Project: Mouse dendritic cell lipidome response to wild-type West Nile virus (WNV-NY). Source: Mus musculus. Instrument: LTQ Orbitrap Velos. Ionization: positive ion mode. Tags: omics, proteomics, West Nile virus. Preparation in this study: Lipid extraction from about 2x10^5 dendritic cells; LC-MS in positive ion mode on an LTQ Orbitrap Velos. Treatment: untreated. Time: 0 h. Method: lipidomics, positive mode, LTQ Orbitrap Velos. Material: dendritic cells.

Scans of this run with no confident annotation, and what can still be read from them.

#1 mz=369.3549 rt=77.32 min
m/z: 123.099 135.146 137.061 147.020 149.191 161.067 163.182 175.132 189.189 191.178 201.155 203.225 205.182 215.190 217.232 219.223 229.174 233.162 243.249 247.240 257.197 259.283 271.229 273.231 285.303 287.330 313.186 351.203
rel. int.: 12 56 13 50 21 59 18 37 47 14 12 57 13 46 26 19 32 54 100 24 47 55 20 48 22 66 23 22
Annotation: The ion is C27H45+. A better scan would help confirm this. Much of the strong signal is not assigned to this ion.

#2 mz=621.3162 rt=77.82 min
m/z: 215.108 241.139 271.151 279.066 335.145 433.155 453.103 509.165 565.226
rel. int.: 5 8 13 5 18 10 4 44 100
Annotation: The ion is C33H51O7P2+. A better scan would help confirm this. Much of the strong signal is not assigned to this ion.

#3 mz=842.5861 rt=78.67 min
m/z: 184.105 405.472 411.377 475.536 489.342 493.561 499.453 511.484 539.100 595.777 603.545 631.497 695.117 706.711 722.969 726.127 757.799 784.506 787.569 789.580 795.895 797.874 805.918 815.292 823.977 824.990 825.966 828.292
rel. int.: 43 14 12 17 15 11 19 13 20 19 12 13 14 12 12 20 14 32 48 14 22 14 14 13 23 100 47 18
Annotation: Tentative composition C50H76N5O6+. This ion alone may not settle the call.

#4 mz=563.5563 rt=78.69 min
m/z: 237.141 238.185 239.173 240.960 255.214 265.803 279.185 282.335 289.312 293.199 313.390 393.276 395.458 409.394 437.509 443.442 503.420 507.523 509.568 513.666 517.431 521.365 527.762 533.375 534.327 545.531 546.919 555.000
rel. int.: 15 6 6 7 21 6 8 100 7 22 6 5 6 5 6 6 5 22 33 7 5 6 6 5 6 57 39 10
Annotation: Tentative composition C36H71N2O2+. Much of the strong signal is not assigned to this ion.

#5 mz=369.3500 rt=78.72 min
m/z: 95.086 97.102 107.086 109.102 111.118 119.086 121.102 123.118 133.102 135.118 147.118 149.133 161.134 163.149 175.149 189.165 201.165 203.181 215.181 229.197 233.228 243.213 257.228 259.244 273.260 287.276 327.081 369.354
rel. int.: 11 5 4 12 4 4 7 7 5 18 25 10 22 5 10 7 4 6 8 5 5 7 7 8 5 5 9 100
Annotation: Small ions: 163.149 C12H19+, 161.134 C12H17+, 149.133 C11H17+, 147.118 C11H15+, 135.118 C10H15+, 133.102 C10H13+, 123.118 C9H15+, 121.102 C9H13+, 119.086 C9H11+, 111.118 C8H15+, 109.102 C8H13+, 107.086 C8H11+, 97.102 C7H13+, 95.086 C7H11+. Candidate ion formulas, none certain: C22H45N2O2+ (score 0.19, explains 74%).

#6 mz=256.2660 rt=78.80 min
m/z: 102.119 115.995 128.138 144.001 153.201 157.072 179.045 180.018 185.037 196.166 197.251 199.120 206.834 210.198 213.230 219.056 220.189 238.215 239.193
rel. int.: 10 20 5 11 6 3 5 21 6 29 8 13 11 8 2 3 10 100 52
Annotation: Tentative composition C16H34NO+. Much of the strong signal is not assigned to this ion.

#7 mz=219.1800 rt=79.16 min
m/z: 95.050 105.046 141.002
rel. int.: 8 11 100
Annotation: No annotation.

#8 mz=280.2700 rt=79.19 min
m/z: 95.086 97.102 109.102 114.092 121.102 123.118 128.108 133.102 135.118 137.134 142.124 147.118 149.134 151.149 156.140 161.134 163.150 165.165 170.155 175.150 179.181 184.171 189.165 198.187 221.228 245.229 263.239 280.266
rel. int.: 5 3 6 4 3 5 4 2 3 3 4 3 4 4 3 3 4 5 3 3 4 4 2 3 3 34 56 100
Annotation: Unassigned.

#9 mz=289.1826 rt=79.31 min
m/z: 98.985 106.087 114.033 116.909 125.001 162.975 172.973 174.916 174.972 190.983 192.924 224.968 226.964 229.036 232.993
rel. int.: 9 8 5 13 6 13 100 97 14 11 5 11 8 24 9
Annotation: Tentative composition C18H25O3+. A better scan would help confirm this.

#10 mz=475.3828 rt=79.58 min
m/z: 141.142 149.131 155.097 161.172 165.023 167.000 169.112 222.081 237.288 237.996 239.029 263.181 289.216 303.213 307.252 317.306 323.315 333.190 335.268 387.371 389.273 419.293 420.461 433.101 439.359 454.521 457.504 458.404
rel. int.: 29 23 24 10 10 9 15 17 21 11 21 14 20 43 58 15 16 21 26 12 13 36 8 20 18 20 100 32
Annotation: Tentative composition C30H51O4+. Much of the strong signal is not assigned to this ion.

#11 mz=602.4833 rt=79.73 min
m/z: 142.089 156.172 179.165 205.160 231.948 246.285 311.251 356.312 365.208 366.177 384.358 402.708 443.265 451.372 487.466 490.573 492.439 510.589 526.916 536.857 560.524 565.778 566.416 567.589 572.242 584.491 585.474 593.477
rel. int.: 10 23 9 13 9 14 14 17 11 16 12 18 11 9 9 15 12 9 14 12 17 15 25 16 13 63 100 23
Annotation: Tentative composition C37H64NO5+.

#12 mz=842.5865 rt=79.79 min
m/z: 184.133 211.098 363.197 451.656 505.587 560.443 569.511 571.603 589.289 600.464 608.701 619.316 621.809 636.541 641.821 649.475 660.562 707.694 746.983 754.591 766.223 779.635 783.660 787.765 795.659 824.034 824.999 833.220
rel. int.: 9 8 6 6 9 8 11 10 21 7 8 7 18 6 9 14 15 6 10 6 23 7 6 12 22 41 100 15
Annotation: Tentative composition C50H76N5O6+. This ion alone may not settle the call.

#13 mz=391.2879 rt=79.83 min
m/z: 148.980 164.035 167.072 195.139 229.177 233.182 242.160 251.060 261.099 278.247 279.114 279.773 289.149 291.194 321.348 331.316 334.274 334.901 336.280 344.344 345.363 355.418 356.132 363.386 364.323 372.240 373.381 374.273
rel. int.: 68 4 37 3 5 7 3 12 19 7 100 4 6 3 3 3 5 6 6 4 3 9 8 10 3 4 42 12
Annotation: Tentative composition C24H39O4+. Much of the strong signal is not assigned to this ion.

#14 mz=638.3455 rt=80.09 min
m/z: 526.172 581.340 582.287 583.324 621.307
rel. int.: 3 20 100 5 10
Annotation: Unknown.

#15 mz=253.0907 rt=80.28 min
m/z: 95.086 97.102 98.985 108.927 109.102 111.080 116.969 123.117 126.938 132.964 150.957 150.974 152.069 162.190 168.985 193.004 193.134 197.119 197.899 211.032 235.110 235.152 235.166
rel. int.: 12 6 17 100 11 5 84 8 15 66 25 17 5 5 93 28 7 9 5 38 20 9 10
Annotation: Small ions: 109.102 C8H13+, 97.102 C7H13+, 95.086 C7H11+.

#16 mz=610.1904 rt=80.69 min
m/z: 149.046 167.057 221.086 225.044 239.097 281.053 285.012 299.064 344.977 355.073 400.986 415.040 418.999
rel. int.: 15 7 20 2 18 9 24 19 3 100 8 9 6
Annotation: Reads as siloxane background ion.

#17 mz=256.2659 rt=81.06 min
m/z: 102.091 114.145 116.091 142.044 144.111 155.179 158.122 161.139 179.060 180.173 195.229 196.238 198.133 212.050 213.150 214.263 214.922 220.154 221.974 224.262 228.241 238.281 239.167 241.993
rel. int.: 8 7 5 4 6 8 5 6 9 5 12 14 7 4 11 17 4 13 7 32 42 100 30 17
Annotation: Tentative composition C16H34NO+. A better scan would help confirm this. Much of the strong signal is not assigned to this ion.

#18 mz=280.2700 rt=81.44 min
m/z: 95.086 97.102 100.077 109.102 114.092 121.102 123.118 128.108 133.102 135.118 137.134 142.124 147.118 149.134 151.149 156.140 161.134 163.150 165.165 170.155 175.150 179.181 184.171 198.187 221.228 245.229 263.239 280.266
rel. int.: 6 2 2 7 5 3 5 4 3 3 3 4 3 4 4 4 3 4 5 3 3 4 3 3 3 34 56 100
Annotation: Unknown.

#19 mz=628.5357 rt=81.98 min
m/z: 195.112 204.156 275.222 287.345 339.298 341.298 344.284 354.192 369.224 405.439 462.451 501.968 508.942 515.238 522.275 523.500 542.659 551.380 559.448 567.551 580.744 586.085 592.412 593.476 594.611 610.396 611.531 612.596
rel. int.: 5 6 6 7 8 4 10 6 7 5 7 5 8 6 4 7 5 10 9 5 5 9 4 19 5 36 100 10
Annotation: Tentative composition C40H70NO4+.
Peak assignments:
- 344.284 C19H38NO4+
- 611.531 C40H69NO3+•
